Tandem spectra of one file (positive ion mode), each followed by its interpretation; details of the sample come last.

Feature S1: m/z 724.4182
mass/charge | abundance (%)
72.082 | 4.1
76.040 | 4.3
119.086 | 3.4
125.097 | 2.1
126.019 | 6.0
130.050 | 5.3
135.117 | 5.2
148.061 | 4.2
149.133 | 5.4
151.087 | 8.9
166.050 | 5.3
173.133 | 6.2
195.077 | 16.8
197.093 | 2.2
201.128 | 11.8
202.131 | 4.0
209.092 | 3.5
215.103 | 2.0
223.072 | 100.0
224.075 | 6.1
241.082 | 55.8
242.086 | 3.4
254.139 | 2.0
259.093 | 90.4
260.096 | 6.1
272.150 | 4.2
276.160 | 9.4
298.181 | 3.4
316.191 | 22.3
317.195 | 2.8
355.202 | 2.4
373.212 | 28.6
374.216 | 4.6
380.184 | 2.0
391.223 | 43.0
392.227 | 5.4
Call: By mass alone: 149.133 C11H17+, 130.050 C5H8NO3+, 126.019 C5H4NO3+. RT = 35.9 min

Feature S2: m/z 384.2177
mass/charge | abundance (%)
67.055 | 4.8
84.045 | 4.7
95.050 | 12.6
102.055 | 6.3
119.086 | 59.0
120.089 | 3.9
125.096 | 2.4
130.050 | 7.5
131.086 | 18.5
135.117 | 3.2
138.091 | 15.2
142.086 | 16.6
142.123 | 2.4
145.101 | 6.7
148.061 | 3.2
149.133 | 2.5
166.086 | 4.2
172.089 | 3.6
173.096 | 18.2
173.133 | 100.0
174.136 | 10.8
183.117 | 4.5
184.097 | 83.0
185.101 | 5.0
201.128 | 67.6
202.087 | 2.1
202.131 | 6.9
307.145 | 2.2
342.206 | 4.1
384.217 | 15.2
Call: By mass alone: 145.101 C11H13+, 131.086 C10H11+, 130.050 C5H8NO3+, 119.086 C9H11+, 102.055 C4H8NO2+, 95.050 C6H7O+. RT = 36.0 min

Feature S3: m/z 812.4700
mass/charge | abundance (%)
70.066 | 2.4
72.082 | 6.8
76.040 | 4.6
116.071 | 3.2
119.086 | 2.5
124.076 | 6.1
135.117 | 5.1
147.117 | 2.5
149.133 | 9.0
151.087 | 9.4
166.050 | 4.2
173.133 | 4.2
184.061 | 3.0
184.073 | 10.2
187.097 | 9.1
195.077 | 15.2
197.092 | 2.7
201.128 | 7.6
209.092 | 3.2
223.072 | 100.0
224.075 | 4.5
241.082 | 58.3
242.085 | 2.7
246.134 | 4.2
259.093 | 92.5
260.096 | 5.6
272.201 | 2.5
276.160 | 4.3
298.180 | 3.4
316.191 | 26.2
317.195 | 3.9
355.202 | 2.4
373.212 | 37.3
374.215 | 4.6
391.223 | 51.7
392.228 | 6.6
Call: By mass alone: 149.133 C11H17+, 124.076 C7H10NO+, 72.082 C4H10N+. RT = 36.0 min

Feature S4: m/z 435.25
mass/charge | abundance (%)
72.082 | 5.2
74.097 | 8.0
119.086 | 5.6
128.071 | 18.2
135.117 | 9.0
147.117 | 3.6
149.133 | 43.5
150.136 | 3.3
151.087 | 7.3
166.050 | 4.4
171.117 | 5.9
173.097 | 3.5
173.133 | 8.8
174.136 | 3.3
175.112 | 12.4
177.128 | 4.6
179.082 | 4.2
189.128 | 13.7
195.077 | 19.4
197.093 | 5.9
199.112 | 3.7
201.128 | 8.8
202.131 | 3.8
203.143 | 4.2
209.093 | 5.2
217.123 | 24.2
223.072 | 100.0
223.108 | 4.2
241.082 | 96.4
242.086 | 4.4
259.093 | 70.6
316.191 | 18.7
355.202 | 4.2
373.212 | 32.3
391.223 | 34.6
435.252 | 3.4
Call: By mass alone: 171.117 C13H15+, 149.133 C11H17+, 128.071 C6H10NO2+, 119.086 C9H11+, 74.097 C4H12N+, 72.082 C4H10N+. RT = 36.0 min

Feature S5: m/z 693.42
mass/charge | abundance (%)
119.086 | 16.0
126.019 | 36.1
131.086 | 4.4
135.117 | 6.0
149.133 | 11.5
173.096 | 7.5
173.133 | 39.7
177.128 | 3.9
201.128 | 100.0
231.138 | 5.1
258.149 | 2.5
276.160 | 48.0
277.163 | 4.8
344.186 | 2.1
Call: By mass alone: 149.133 C11H17+, 126.019 C5H4NO3+, 119.086 C9H11+. RT = 35.8 min

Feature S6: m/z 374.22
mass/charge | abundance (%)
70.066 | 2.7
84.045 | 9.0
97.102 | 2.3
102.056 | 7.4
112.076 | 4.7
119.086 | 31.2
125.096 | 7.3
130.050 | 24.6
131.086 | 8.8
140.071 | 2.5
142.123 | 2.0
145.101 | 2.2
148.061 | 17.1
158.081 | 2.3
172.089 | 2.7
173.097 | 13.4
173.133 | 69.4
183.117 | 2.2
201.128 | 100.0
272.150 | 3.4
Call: By mass alone: 131.086 C10H11+, 130.050 C5H8NO3+, 125.096 C8H13O+, 119.086 C9H11+, 102.056 C4H8NO2+, 84.045 C4H6NO+. RT = 35.9 min

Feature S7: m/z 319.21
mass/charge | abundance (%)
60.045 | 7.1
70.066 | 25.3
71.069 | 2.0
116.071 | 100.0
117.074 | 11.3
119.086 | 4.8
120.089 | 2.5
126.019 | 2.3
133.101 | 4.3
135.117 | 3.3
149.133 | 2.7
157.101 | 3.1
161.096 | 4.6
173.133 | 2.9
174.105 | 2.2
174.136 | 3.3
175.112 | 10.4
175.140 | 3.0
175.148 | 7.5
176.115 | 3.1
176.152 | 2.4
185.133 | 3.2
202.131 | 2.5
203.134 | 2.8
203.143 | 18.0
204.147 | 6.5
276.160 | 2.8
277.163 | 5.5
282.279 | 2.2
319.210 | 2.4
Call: By mass alone: 116.071 C5H10NO2+, 70.066 C4H8N+, 60.045 C2H6NO+. RT = 35.7 min

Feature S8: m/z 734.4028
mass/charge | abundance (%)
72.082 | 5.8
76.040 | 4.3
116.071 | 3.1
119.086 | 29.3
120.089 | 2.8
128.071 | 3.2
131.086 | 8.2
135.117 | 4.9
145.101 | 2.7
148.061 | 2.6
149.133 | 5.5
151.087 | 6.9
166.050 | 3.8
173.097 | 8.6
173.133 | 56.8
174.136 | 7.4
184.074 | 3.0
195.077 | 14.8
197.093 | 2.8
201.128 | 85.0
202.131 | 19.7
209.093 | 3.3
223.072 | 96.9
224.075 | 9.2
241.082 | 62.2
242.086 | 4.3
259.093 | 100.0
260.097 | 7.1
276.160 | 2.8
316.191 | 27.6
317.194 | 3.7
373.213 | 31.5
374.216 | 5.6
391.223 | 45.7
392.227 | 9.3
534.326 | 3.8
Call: By mass alone: 149.133 C11H17+, 131.086 C10H11+, 119.086 C9H11+, 72.082 C4H10N+. RT = 36.0 min

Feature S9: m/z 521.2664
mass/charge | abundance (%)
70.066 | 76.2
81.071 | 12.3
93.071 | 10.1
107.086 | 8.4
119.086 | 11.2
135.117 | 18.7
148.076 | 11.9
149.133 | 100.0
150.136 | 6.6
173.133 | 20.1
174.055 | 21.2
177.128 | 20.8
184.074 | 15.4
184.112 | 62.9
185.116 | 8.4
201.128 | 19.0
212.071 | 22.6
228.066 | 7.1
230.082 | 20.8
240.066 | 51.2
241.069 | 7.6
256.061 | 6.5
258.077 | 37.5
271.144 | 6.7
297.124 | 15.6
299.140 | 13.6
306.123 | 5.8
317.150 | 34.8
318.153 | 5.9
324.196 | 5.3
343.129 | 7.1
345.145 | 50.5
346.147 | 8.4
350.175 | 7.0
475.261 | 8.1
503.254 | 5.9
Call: By mass alone: 149.133 C11H17+, 119.086 C9H11+, 107.086 C8H11+, 93.071 C7H9+, 81.071 C6H9+, 70.066 C4H8N+. RT = 35.9 min

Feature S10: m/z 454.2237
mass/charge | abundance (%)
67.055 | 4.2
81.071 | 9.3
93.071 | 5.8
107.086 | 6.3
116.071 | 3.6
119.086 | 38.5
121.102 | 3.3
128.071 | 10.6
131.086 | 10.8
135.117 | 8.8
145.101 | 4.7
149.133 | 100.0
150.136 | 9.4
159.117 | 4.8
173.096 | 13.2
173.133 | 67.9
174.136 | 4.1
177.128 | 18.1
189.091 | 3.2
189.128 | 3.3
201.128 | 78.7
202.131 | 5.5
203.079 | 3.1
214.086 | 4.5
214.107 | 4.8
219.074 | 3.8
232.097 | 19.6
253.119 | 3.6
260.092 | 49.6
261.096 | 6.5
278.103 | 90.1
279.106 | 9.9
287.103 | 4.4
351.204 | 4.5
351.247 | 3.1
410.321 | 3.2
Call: By mass alone: 149.133 C11H17+, 131.086 C10H11+, 119.086 C9H11+, 107.086 C8H11+, 93.071 C7H9+, 81.071 C6H9+. RT = 36.0 min

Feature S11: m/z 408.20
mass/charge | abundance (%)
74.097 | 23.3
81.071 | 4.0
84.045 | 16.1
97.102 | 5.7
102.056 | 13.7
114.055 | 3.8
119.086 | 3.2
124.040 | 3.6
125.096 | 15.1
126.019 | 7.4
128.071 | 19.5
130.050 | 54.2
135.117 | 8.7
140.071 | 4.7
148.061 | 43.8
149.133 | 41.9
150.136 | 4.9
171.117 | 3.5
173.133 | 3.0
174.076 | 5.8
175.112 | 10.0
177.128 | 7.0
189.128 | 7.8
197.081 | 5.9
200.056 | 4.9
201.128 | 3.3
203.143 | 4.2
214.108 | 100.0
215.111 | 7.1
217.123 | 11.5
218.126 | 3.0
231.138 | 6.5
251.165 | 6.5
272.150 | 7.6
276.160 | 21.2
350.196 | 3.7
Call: By mass alone: 149.133 C11H17+, 130.050 C5H8NO3+, 126.019 C5H4NO3+, 125.096 C8H13O+, 102.056 C4H8NO2+, 97.102 C7H13+, 84.045 C4H6NO+, 74.097 C4H12N+. RT = 36.0 min

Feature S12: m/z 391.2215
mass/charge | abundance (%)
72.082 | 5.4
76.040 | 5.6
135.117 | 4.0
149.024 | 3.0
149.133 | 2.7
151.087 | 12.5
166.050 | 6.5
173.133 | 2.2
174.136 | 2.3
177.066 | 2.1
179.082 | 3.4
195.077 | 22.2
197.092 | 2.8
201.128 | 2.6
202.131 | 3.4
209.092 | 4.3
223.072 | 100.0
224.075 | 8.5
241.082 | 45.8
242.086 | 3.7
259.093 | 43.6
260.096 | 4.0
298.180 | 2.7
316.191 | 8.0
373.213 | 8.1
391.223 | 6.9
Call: By mass alone: 76.040 C2H6NO2+, 72.082 C4H10N+. RT = 35.9 min

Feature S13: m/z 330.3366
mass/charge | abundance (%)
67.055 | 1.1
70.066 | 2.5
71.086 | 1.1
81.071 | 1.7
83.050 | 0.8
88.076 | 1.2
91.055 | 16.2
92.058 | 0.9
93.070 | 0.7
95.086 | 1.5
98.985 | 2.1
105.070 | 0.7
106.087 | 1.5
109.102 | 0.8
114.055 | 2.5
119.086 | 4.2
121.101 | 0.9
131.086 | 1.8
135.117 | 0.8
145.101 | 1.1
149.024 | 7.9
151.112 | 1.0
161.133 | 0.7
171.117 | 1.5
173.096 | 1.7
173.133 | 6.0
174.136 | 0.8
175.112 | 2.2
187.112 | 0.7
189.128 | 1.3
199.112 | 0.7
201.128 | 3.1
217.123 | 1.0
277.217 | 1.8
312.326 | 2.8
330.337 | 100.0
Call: By mass alone: 121.101 C9H13+, 119.086 C9H11+, 114.055 C5H8NO2+, 106.087 C4H12NO2+, 95.086 C7H11+, 91.055 C7H7+, 88.076 C4H10NO+, 81.071 C6H9+, 71.086 C5H11+, 70.066 C4H8N+, 67.055 C5H7+. RT = 36.0 min

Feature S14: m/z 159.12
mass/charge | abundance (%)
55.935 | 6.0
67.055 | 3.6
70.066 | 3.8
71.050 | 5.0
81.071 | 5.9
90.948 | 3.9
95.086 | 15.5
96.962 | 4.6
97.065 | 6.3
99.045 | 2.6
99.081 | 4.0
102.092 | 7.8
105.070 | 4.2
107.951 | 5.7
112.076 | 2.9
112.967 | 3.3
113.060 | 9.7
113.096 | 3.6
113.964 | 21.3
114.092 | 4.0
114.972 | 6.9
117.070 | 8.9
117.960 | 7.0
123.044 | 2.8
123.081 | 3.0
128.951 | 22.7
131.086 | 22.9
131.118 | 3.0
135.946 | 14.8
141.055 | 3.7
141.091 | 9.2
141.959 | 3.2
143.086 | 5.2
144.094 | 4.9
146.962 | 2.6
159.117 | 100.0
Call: Not annotated. RT = 36.0 min

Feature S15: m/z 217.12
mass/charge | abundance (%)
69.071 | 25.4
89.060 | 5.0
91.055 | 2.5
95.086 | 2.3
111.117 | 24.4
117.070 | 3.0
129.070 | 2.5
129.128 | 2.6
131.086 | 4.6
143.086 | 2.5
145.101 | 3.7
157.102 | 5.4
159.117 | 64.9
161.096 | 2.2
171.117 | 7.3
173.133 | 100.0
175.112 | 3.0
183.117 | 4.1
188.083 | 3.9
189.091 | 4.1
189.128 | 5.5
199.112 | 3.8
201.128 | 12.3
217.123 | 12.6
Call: By mass alone: 111.117 C8H15+, 69.071 C5H9+. RT = 35.8 min

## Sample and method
Organism: Aspergillus aculeatus
Mass spectrometer: Q Exactive
Dataset: FAC-MS A terreus
Repository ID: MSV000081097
